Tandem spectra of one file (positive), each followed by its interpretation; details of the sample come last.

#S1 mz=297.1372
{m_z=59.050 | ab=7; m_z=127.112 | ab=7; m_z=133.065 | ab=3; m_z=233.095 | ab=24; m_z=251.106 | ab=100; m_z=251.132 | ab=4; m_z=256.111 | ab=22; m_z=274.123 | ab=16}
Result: Low-mass fragments fit 127.112 C8H15O+, 59.050 C3H7O+. Formula: undetermined. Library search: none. Retention 991 s.

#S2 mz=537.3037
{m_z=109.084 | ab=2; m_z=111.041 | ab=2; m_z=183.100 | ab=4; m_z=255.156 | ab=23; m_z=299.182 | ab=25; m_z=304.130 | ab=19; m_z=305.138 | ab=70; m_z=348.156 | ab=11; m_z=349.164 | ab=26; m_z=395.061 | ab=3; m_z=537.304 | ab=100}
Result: Ion formula probably C24H50NaO9S+. Another ion of the same compound would help confirm this. Estimated probability 0.67. Retention 946 s.
Peaks: 255.156 = C12H24NaO4+ | 299.182 = C14H28NaO5+ | 305.138 = C12H26NaO5S+ | 349.164 = C14H30NaO6S+ | 537.304 = C24H50NaO9S+ (precursor)

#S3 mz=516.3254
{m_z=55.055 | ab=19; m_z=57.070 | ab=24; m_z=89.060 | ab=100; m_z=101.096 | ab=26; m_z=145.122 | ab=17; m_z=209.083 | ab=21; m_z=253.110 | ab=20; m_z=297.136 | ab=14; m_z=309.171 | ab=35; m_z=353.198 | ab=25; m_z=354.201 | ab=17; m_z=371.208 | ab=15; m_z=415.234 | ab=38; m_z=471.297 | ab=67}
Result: Low-mass fragments fit 101.096 C6H13O+, 89.060 C4H9O2+, 57.070 C4H9+. Possible markers: 89.060 (polyethylene glycol unit). Formula: undetermined. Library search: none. Retention 946 s.

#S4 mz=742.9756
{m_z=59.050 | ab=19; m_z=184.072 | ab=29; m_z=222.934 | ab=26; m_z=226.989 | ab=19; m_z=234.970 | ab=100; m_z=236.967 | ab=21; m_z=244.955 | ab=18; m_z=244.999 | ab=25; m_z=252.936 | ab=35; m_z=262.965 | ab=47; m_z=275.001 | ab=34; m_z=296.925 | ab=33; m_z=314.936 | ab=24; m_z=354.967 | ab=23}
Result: Low-mass fragments fit 59.050 C3H7O+. Formula: undetermined. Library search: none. Retention 1025 s.

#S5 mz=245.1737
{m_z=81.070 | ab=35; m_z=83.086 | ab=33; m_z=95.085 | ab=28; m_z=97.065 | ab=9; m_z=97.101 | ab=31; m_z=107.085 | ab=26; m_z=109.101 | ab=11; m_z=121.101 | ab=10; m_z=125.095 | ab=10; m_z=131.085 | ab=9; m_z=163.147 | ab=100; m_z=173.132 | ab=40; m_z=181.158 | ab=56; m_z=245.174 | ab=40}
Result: [M+H]+ of C13H24O4; a weak lead is Brassylic acid, O=C(O)CCCCCCCCCCCC(=O)O or something close to it. Class: Fatty Acyls. Estimated probability 0.61. Retention 960 s.
Peaks: 81.070 = C6H9+ | 83.086 = C6H11+ | 95.085 = C7H11+ | 97.065 = C6H9O+ | 97.101 = C7H13+ | 107.085 = C8H11+ | 109.101 = C8H13+ | 121.101 = C9H13+ | 125.095 = C8H13O+ | 131.085 = C10H11+ | 163.147 = C12H19+ | 173.132 = C13H17+ | 181.158 = C12H21O+ | 245.174 = C13H25O4+ (precursor)
Structure candidates for C13H24O4 [M+H]+, most likely first: Brassylic acid, O=C(O)CCCCCCCCCCCC(=O)O: 0.61 | none of these: 0.39

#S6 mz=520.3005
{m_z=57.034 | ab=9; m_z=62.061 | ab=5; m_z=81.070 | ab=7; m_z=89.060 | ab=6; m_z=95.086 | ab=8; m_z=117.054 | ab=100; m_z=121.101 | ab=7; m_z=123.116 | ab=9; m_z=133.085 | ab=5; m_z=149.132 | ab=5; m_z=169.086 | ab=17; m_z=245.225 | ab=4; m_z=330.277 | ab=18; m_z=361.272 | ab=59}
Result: Ion formula probably C25H47NO8P+. Estimated probability 0.79. Retention 1022 s.
Peaks: 57.034 = C3H5O+ | 62.061 = C2H8NO+ | 81.070 = C6H9+ | 89.060 = C4H9O2+ | 95.086 = C7H11+ | 117.054 = C5H9O3+ | 121.101 = C9H13+ | 123.116 = C9H15+ | 133.085 = C6H13O3+ | 149.132 = C11H17+ | 169.086 = C9H13O3+ | 245.225 = C18H29+ | 361.272 = C23H37O3+

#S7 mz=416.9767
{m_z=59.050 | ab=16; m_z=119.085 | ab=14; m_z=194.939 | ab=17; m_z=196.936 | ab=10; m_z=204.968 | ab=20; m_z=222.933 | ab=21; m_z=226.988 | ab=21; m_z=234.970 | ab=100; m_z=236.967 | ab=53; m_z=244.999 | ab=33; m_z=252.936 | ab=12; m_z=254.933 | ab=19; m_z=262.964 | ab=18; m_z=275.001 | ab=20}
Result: Reads as inorganic or metal-containing ion. Estimated probability 0.65. Retention 1027 s.

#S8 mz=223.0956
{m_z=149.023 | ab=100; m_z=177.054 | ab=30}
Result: [M+H]+ of C12H14O4, probably Diethyl phthalate, CCOC(=O)c1ccccc1C(=O)OCC. Class: Benzene and substituted derivatives. Estimated probability 0.72. Retention 1002 s.
Peaks: 149.023 = C8H5O3+ | 177.054 = C10H9O3+
Structure candidates for C12H14O4 [M+H]+, most likely first: Diethyl phthalate, CCOC(=O)c1ccccc1C(=O)OCC: 0.72 | Monobutyl phthalate, CCCCOC(=O)c1ccccc1C(=O)O: 0.07 | none of these: 0.21

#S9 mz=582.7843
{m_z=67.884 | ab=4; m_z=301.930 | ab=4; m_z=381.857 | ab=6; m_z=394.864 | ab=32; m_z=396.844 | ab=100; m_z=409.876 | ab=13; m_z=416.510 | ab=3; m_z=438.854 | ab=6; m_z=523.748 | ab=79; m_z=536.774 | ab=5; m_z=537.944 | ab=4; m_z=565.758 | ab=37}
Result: Reads as inorganic or metal-containing ion. Estimated probability 0.80. Retention 812 s.

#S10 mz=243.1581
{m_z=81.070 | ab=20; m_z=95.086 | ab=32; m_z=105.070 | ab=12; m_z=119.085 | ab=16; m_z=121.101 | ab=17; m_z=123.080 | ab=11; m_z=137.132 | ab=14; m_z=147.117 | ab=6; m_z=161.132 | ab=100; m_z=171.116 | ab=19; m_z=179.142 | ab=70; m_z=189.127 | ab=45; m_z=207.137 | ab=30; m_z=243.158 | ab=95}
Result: A weak lead: FA 13:2;O2, C13H22O4, [M+H]+. Estimated probability 0.51. Retention 902 s.
Peaks: 81.070 = C6H9+ | 95.086 = C7H11+ | 105.070 = C8H9+ | 119.085 = C9H11+ | 121.101 = C9H13+ | 123.080 = C8H11O+ | 137.132 = C10H17+ | 147.117 = C11H15+ | 161.132 = C12H17+ | 171.116 = C13H15+ | 179.142 = C12H19O+ | 189.127 = C13H17O+ | 207.137 = C13H19O2+ | 243.158 = C13H23O4+ (precursor)

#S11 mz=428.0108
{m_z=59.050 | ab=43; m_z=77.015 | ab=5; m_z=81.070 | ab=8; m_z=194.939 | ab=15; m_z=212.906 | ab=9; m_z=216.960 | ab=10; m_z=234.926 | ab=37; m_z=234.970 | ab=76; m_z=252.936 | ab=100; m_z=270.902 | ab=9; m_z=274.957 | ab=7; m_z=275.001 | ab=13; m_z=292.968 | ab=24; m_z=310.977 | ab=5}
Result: Reads as inorganic or metal-containing ion. Estimated probability 0.80. Retention 1024 s.

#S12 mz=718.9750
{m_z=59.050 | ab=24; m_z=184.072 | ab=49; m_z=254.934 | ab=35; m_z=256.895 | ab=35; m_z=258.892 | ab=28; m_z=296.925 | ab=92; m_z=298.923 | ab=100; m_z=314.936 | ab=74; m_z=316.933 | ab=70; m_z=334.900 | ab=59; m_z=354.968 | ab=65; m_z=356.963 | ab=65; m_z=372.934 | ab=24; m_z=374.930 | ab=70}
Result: Low-mass fragments fit 59.050 C3H7O+. Formula: undetermined. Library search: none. Retention 1025 s.

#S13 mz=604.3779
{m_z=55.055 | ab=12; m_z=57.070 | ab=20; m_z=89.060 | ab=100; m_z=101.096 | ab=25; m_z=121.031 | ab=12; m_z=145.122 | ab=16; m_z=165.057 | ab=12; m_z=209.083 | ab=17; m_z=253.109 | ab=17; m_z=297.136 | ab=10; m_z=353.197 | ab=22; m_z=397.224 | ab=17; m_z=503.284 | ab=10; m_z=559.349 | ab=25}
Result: Low-mass fragments fit 145.122 C8H17O2+, 101.096 C6H13O+, 89.060 C4H9O2+. Possible markers: 89.060 (polyethylene glycol unit). Formula: undetermined. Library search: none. Retention 945 s.

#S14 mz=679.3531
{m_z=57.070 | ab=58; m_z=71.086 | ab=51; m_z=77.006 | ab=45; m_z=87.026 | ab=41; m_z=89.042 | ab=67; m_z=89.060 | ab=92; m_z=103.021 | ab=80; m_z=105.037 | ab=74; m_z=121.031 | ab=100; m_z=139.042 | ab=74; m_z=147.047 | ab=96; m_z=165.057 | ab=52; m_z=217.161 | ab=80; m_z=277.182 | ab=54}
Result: Low-mass fragments fit 89.060 C4H9O2+, 71.086 C5H11+, 57.070 C4H9+. Possible markers: 89.060 (polyethylene glycol unit). Formula: undetermined. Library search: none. Retention 991 s.

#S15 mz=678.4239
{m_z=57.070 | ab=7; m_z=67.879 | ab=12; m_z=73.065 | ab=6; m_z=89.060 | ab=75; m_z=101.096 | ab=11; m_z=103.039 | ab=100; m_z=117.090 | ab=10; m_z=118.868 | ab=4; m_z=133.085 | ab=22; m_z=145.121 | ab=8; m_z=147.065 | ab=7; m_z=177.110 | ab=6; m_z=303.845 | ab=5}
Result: Tentative formulas, best first: C30H64NO15+, score 0.64. If right, neutral C30H60O15, [M+NH4]+. If C30H64NO15+: main product ions: 147.065 C6H11O4+, 145.121 C8H17O2+, 133.085 C6H13O3+, 117.090 C6H13O2+, 103.039 C4H7O3+, 101.096 C6H13O+, 89.060 C4H9O2+, 73.065 C4H9O+, 57.070 C4H9+. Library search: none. Retention 818 s.

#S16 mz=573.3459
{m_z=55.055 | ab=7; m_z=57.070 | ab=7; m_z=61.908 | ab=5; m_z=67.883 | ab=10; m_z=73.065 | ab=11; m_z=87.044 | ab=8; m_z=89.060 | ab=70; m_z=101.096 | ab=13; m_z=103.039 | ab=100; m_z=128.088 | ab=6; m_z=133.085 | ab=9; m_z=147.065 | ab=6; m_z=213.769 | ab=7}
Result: Ion formula probably C26H53O13+. Another ion of the same compound would help confirm this. Estimated probability 0.89. Retention 809 s.
Peaks: 55.055 = C4H7+ | 57.070 = C4H9+ | 73.065 = C4H9O+ | 87.044 = C4H7O2+ | 89.060 = C4H9O2+ | 101.096 = C6H13O+ | 103.039 = C4H7O3+ | 133.085 = C6H13O3+ | 147.065 = C6H11O4+

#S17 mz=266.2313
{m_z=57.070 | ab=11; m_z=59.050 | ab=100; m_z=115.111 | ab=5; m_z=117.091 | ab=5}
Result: [M+NH4]+ of C13H28O4; a weak lead is 3-[3-(3-butoxypropoxy)propoxy]propan-1-ol, CCCCOCCCOCCCOCCCO or something close to it. Class: Organooxygen compounds. Estimated probability 0.67. Retention 921 s.
Peaks: 57.070 = C4H9+ | 59.050 = C3H7O+ | 115.111 = C7H15O+ | 117.091 = C6H13O2+
Structure candidates for C13H28O4 [M+NH4]+, most likely first: 3-[3-(3-butoxypropoxy)propoxy]propan-1-ol, CCCCOCCCOCCCOCCCO: 0.42 | Tripropylene glycol butyl ether, CCCCOC(CC)OC(C)COC(O)CC: 0.04 | Tri(propylene glycol) butyl ether, CCCCOCC(C)OCC(C)OCC(C)O: 0.03 | none of these: 0.51

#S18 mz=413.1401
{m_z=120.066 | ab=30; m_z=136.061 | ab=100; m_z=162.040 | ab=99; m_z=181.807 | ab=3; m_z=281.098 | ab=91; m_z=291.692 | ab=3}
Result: [M+H]+ of C15H20N6O8, probably N6-Threonylcarbamoyladenosine, CC(O)C(NC(=O)Nc1ncnc2c1ncn2C1OC(CO)C(O)C1O)C(=O)O. Class: Purine nucleosides. Estimated probability 0.76. Retention 541 s.
Peaks: 120.066 = C4H10NO3+ (*NC(C(=O)O)C(C)O)
Structure candidates for C15H20N6O8 [M+H]+, most likely first: N6-Threonylcarbamoyladenosine, CC(O)C(NC(=O)Nc1ncnc2c1ncn2C1OC(CO)C(O)C1O)C(=O)O: 0.76 | none of these: 0.24

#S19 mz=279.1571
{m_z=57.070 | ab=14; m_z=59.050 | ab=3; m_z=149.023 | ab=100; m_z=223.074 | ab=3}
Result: C16H23O4+; most likely C16H22O4 as [M+H]+. No structure assigned. Class: Benzene and substituted derivatives. Estimated probability 0.98. Retention 1034 s.
Peaks: 57.070 = C4H9+ | 149.023 = C8H5O3+
Structure candidates for C16H22O4 [M+H]+, most likely first: Dibutyl phthalate, CCCCOC(=O)c1ccccc1C(=O)OCCCC: 0.30 | Diisobutyl phthalate, CC(C)COC(=O)c1ccccc1C(=O)OCC(C)C: 0.08 | none of these: 0.62

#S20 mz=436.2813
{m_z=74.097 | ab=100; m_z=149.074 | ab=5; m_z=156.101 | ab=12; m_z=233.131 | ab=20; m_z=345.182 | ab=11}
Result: Low-mass fragments fit 156.101 C8H14NO2+, 74.097 C4H12N+. Formula: undetermined. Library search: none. Retention 771 s.

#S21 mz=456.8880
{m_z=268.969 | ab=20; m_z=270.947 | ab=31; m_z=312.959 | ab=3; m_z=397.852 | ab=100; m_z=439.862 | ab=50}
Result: Reads as inorganic or metal-containing ion. Estimated probability 0.65. Retention 750 s.

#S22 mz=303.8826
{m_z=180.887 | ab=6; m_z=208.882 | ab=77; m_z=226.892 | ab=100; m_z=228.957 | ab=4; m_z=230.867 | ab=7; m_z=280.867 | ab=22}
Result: Reads as inorganic or metal-containing ion. Estimated probability 0.80. Retention 375 s.

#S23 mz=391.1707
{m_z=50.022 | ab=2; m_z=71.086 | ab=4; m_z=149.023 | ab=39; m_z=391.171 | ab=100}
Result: Ion formula probably C19H28NaO7+. A better scan would help confirm this. Estimated probability 0.80. Retention 773 s.
Peaks: 71.086 = C5H11+ | 149.023 = C8H5O3+ | 391.171 = C19H28NaO7+ (precursor)

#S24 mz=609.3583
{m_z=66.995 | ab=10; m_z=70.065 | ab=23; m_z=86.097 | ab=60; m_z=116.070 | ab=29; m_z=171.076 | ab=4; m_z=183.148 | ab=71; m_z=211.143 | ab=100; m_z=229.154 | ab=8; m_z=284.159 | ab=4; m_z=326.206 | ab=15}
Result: Low-mass fragments fit 116.070 C5H10NO2+, 86.097 C5H12N+, 70.065 C4H8N+. Possible markers: 86.097 (leucine or isoleucine immonium), 70.065 (proline immonium). Formula: undetermined. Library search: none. Retention 689 s.

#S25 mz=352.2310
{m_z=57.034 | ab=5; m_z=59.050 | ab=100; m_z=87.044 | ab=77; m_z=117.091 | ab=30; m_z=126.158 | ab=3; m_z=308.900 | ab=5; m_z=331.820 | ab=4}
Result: C16H34NO7+; most likely C16H30O7 as [M+NH4]+. No structure assigned. Estimated probability 0.78. Retention 812 s.
Peaks: 57.034 = C3H5O+ | 59.050 = C3H7O+ | 87.044 = C4H7O2+ | 117.091 = C6H13O2+

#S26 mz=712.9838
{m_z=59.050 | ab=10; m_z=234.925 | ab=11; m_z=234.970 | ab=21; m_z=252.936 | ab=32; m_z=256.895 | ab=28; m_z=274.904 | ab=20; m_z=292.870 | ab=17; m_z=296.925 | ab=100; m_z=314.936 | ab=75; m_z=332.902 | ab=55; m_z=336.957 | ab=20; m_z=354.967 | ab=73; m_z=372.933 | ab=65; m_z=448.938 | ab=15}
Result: Low-mass fragments fit 59.050 C3H7O+. Formula: undetermined. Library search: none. Retention 1025 s.

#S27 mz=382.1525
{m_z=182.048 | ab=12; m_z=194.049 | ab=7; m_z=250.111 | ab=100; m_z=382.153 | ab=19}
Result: [M+H]+ of C16H23N5O4S, probably CSc1nc(NCC=C(C)C)c2ncn(C3OC(CO)C(O)C3O)c2n1. Class: Purine nucleosides. Estimated probability 0.73. Retention 851 s.
Peaks: 194.049 = C7H8N5S+ | 250.111 = C11H16N5S+ (*n1cnc2c(NCC=C(C)C)nc(SC)nc21) | 382.153 = C16H24N5O4S+ (precursor)
Structure candidates for C16H23N5O4S [M+H]+, most likely first: CSc1nc(NCC=C(C)C)c2ncn(C3OC(CO)C(O)C3O)c2n1: 0.73 | none of these: 0.27

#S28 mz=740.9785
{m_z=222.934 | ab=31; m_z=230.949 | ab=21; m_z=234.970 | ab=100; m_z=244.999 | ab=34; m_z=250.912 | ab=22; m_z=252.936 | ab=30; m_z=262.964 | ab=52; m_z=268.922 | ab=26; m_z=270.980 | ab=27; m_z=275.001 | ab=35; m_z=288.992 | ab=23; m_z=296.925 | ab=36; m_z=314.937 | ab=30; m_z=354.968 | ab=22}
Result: Formula: undetermined. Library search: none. Retention 1027 s.

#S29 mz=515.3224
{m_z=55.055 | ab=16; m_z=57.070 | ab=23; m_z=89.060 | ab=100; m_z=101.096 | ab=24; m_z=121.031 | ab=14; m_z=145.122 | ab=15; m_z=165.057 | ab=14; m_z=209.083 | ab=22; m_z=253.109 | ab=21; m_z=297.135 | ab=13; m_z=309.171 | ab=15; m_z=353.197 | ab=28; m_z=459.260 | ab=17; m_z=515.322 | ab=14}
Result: Ion formula probably C24H51O9S+. Estimated probability 0.70. Retention 946 s.
Peaks: 55.055 = C4H7+ | 57.070 = C4H9+ | 89.060 = C4H9O2+ | 101.096 = C6H13O+ | 121.031 = C4H9O2S+ | 145.122 = C8H17O2+ | 165.057 = C6H13O3S+ | 209.083 = C8H17O4S+ | 253.109 = C10H21O5S+ | 297.135 = C12H25O6S+ | 309.171 = C14H29O5S+ | 353.197 = C16H33O6S+ | 459.260 = C20H43O9S+ | 515.322 = C24H51O9S+ (precursor)

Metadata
Species: Arcticibacterium luteifluviistationis
MS platform: Q Exactive Plus
Preparation in this study: Bacterial metabolite extracts analysed on a Q Exactive Plus LC-MS/MS.
Material: bacterial metabolite extract
Setting: Wadden Sea isolate
Study: microbeMASST submission MPI Bremen
Repository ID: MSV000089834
